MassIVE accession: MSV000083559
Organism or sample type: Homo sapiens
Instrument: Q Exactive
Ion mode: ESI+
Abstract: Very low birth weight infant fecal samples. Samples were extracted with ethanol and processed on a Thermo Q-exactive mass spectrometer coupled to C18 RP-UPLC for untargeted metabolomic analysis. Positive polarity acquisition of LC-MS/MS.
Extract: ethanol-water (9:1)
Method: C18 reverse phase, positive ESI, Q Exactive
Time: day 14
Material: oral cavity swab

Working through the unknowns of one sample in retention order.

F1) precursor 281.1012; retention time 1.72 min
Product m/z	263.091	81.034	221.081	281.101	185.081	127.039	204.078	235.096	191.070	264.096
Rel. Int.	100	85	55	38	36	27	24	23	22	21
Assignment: Best ion formula, uncertain: C14H17O6+. This scan alone may not settle the call. Confidence 0.88.
Peak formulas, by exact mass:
- 81.034 = C5H5O+
- 127.039 = C6H7O3+
- 185.081 = C9H13O4+
- 191.070 = C11H11O3+
- 204.078 = C12H12O3+•
- 221.081 = C12H13O4+
- 235.096 = C13H15O4+
- 263.091 = C14H15O5+
- 281.101 = C14H17O6+ (precursor)

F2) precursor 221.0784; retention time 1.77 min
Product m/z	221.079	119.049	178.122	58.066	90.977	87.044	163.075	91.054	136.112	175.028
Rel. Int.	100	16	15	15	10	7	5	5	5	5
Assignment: Best ion formula, uncertain: C10H14NaO4+.

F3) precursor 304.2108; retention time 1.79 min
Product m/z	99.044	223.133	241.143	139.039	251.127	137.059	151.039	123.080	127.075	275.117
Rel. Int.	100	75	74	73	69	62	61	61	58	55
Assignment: Best ion formula, uncertain: C15H30NO5+. Another ion of the same compound would help confirm this. Confidence 0.55.
Peak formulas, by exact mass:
- 99.044 = C5H7O2+
- 123.080 = C8H11O+
- 127.075 = C7H11O2+
- 137.059 = C8H9O2+
- 139.039 = C7H7O3+
- 151.039 = C8H7O3+
- 223.133 = C13H19O3+
- 241.143 = C13H21O4+

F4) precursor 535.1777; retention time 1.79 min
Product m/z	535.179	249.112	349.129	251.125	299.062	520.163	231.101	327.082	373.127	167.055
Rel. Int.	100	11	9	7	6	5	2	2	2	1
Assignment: Best ion formula, uncertain: C24H32NaO12+. This scan alone may not settle the call. Confidence 0.69.
Peak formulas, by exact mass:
- 167.055 = C5H11O6+
- 231.101 = C14H15O3+
- 249.112 = C14H17O4+
- 251.125 = C12H20NaO4+
- 299.062 = C9H15O11+
- 327.082 = C16H16NaO6+
- 349.129 = C18H21O7+
- 373.127 = C18H22NaO7+
- 535.179 = C24H32NaO12+ (precursor)

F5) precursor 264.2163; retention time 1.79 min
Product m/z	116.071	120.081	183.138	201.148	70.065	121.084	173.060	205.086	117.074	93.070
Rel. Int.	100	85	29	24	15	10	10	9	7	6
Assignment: Best ion formula, uncertain: C13H30NO4+. Confidence 0.71.
Peak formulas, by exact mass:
- 93.070 = C7H9+
- 183.138 = C11H19O2+
- 201.148 = C11H21O3+

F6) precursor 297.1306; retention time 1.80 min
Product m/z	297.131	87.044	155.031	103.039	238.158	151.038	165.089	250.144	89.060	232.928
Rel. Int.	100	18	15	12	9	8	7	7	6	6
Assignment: Neutral losses: C5H8O4 to 165.089. Low-mass fragments fit 103.039 C4H7O3+, 89.060 C4H9O2+, 87.044 C4H7O2+. Often a marker: 89.060 (polyethylene glycol unit); isomers are possible.

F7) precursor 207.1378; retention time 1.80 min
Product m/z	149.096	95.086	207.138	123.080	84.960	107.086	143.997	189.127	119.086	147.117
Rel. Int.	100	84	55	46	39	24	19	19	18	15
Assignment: Likely formula C13H18O2 ([M+H]+, ion C13H19O2+). Confidence 0.89.
Chance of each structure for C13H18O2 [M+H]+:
- 7% 3,5,5-trimethyl-4-[(E)-3-oxobut-1-enyl]cyclohex-3-en-1-one, CC(=O)C=CC1=C(C)CC(=O)CC1(C)C
- 3% 4-Oxo-b-ionone, CC(=O)C=CC1=C(C)C(=O)CCC1(C)C
- 90% not listed
Peak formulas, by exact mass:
- 95.086 = C7H11+
- 107.086 = C8H11+
- 119.086 = C9H11+
- 123.080 = C8H11O+
- 147.117 = C11H15+
- 149.096 = C10H13O+
- 189.127 = C13H17O+
- 207.138 = C13H19O2+ (precursor)

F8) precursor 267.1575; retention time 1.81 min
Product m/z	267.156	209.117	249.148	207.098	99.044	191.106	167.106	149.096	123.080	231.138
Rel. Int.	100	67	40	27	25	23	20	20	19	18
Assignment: Likely formula C15H22O4 ([M+H]+, ion C15H23O4+). Confidence 0.79.
Peak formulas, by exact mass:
- 99.044 = C5H7O2+
- 123.080 = C8H11O+
- 149.096 = C10H13O+
- 167.106 = C10H15O2+
- 191.106 = C12H15O2+
- 209.117 = C12H17O3+
- 231.138 = C15H19O2+
- 249.148 = C15H21O3+
- 267.156 = C15H23O4+ (precursor)
